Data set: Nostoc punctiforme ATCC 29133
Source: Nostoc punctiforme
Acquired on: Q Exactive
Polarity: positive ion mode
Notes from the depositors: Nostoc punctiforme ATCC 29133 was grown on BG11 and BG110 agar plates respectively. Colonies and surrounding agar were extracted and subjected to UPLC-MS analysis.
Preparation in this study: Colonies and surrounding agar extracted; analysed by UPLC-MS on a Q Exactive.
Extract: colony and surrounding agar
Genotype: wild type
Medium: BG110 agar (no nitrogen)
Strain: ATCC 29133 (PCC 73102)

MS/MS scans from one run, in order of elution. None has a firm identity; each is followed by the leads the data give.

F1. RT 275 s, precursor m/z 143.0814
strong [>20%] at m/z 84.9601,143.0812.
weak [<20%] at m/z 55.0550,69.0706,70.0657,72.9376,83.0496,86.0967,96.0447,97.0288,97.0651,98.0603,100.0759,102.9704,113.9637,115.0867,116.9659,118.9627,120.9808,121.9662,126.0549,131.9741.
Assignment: By mass alone: 115.0867 C5H11N2O+, 98.0603 C5H8NO+, 96.0447 C5H6NO+, 70.0657 C4H8N+.

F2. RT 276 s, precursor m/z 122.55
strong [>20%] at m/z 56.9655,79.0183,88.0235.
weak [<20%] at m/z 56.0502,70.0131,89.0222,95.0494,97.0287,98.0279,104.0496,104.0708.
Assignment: Unknown.

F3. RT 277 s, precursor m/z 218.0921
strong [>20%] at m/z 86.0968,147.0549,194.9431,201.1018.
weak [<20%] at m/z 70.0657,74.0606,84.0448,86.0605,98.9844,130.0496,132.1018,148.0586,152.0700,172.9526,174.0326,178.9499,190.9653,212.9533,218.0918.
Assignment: By mass alone: 86.0968 C5H12N+, 70.0657 C4H8N+. Commonly read as 86.0968 (leucine or isoleucine immonium), though other structures fit.

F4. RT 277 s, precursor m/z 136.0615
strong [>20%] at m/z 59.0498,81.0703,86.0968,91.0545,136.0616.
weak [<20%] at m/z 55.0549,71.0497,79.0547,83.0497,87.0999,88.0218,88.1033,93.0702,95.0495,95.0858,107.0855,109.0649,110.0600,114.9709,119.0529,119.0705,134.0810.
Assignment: By mass alone: 95.0495 C6H7O+, 91.0545 C7H7+, 83.0497 C5H7O+, 71.0497 C4H7O+, 59.0498 C3H7O+. Commonly read as 91.0545 (benzyl or tropylium), though other structures fit.

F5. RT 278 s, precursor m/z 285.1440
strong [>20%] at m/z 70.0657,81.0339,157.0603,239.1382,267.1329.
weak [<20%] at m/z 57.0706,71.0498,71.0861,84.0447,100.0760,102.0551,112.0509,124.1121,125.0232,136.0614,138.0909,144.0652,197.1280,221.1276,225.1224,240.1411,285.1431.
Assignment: By mass alone: 144.0652 C6H10NO3+, 124.1121 C8H14N+, 112.0509 C4H6N3O+, 102.0551 C4H8NO2+, 100.0760 C5H10NO+, 84.0447 C4H6NO+, 81.0339 C5H5O+, 71.0861 C5H11+, 71.0498 C4H7O+, 70.0657 C4H8N+, 57.0706 C4H9+. Commonly read as 70.0657 (proline immonium), though other structures fit.

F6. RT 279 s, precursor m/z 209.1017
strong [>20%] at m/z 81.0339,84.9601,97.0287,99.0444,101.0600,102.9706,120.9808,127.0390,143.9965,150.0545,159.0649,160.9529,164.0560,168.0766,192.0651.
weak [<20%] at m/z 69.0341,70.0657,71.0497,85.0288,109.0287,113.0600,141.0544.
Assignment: By mass alone: 168.0766 C7H10N3O2+, 101.0600 C5H9O2+, 81.0339 C5H5O+, 71.0497 C4H7O+, 70.0657 C4H8N+, 69.0341 C4H5O+. Commonly read as 70.0657 (proline immonium), though other structures fit.

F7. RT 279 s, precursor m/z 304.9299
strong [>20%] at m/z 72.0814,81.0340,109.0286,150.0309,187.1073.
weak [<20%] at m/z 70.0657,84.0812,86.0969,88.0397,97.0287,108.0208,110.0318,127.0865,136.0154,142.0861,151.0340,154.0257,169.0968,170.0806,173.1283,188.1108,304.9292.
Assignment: By mass alone: 97.0287 C5H5O2+, 88.0397 C3H6NO2+, 86.0969 C5H12N+, 81.0340 C5H5O+, 72.0814 C4H10N+, 70.0657 C4H8N+.

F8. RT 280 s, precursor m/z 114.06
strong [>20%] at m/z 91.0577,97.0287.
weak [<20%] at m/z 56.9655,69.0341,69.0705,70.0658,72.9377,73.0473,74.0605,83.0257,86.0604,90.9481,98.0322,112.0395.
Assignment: Unassigned.

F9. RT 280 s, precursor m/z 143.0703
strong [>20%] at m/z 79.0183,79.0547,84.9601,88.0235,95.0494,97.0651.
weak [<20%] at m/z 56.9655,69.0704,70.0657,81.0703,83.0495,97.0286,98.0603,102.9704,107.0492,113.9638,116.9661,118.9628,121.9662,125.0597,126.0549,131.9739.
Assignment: By mass alone: 98.0603 C5H8NO+, 97.0651 C6H9O+, 97.0286 C5H5O2+, 95.0494 C6H7O+, 83.0495 C5H7O+, 81.0703 C6H9+, 79.0547 C6H7+, 70.0657 C4H8N+, 69.0704 C5H9+.

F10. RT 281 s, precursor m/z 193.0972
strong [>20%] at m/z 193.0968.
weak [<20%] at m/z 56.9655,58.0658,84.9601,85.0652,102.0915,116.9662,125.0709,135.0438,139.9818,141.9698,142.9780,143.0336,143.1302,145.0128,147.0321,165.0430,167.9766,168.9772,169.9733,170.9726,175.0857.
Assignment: By mass alone: 85.0652 C5H9O+, 58.0658 C3H8N+.

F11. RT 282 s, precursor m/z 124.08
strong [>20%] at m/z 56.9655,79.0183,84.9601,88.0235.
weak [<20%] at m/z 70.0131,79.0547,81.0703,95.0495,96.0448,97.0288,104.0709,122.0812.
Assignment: Not annotated.

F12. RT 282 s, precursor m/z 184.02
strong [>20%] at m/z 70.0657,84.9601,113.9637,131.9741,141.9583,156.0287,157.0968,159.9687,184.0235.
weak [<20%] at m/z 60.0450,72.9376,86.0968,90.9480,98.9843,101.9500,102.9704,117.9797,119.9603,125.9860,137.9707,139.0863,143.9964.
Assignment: Unknown.

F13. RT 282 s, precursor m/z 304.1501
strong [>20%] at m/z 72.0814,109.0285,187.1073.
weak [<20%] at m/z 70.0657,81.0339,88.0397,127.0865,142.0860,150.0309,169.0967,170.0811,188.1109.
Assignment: By mass alone: 109.0285 C6H5O2+, 88.0397 C3H6NO2+, 81.0339 C5H5O+, 72.0814 C4H10N+, 70.0657 C4H8N+.

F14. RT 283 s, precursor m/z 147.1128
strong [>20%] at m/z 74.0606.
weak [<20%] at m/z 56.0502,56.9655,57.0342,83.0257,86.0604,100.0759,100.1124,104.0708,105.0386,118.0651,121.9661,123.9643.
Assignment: The ion at 74.0606 would be the monomer if this is a proton-bound dimer. By mass alone: 104.0708 C4H10NO2+, 100.0759 C5H10NO+, 74.0606 C3H8NO+.

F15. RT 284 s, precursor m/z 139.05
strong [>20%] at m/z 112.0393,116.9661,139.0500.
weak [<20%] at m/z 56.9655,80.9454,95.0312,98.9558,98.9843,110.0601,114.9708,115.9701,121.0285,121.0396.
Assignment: By mass alone: 112.0393 C5H6NO2+.

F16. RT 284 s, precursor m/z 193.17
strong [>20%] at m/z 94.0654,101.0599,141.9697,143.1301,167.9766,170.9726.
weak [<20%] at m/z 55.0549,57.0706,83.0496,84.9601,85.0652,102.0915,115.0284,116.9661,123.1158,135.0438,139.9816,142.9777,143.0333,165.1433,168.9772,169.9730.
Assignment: By mass alone: 94.0654 C6H8N+, 57.0706 C4H9+, 55.0549 C4H7+.

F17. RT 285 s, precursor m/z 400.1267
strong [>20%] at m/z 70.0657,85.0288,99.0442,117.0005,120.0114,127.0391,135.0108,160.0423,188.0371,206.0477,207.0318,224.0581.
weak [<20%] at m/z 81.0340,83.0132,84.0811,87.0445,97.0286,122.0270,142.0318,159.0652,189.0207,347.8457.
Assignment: By mass alone: 127.0391 C6H7O3+, 99.0442 C5H7O2+, 97.0286 C5H5O2+, 87.0445 C4H7O2+, 85.0288 C4H5O2+, 84.0811 C5H10N+, 83.0132 C4H3O2+, 81.0340 C5H5O+, 70.0657 C4H8N+. Commonly read as 70.0657 (proline immonium), though other structures fit.

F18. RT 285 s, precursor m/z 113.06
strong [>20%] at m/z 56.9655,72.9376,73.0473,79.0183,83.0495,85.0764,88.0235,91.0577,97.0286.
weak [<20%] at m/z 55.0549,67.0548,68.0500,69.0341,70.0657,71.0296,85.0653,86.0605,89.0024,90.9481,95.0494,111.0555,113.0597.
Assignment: By mass alone: 97.0286 C5H5O2+, 95.0494 C6H7O+, 85.0653 C5H9O+, 83.0495 C5H7O+, 69.0341 C4H5O+, 68.0500 C4H6N+, 67.0548 C5H7+, 55.0549 C4H7+.

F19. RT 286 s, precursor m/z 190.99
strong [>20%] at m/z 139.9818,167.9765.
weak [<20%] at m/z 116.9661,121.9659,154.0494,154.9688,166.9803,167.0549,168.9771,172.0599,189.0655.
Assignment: Reads as inorganic or metal-containing ion.

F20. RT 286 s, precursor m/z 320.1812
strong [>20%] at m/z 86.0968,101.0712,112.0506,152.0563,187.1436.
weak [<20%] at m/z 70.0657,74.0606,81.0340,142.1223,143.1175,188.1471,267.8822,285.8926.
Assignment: By mass alone: 112.0506 C4H6N3O+, 101.0712 C4H9N2O+, 86.0968 C5H12N+, 81.0340 C5H5O+, 74.0606 C3H8NO+. Commonly read as 86.0968 (leucine or isoleucine immonium), though other structures fit.

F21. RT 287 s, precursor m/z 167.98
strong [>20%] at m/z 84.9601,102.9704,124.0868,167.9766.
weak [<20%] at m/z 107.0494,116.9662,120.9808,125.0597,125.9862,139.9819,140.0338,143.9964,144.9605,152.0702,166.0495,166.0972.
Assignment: Unassigned.

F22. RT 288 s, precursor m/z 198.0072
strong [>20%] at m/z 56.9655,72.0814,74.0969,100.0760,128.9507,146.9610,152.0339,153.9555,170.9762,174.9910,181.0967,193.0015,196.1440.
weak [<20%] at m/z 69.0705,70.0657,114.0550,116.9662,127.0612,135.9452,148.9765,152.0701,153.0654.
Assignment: No confident match or formula.
